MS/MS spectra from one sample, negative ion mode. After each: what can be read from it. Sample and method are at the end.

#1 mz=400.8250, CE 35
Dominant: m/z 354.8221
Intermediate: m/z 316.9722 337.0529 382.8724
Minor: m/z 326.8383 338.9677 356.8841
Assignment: Likely inorganic or metal-containing ion. Retention 688 s.

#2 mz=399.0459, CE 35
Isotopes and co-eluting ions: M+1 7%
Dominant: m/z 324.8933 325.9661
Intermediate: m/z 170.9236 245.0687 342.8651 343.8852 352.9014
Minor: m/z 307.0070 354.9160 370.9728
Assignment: Likely inorganic or metal-containing ion. Retention 627 s.

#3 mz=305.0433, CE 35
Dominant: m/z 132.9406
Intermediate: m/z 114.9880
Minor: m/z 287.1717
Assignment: Likely inorganic or metal-containing ion. Retention 694 s.

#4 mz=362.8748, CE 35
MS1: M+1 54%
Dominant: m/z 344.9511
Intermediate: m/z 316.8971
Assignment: Likely inorganic or metal-containing ion. Retention 531 s.

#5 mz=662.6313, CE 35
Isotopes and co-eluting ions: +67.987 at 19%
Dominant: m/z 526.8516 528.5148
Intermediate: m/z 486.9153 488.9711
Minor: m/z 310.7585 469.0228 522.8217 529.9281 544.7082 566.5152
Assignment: Likely inorganic or metal-containing ion. Retention 658 s.

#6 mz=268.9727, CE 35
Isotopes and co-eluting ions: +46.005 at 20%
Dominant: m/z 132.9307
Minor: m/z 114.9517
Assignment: Likely inorganic or metal-containing ion. Retention 693 s.

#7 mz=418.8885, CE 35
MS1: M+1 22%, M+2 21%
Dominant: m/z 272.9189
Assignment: Likely inorganic or metal-containing ion. Retention 555 s.

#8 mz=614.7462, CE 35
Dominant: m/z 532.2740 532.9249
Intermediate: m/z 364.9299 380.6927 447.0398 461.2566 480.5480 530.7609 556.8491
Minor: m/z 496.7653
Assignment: Likely inorganic or metal-containing ion. Retention 672 s.

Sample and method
Listed for the study as a whole: Petroselinum crispum, blank sample
Acquired on: LTQ-FT (Thermo Fisher Scientific)
Run details: treatment: cultivation shelf grown, 15N labeled; organism: Petroselinum crispum; cultivar: Paramount; tissue: root
Data set: LC-MS analysis of parsley
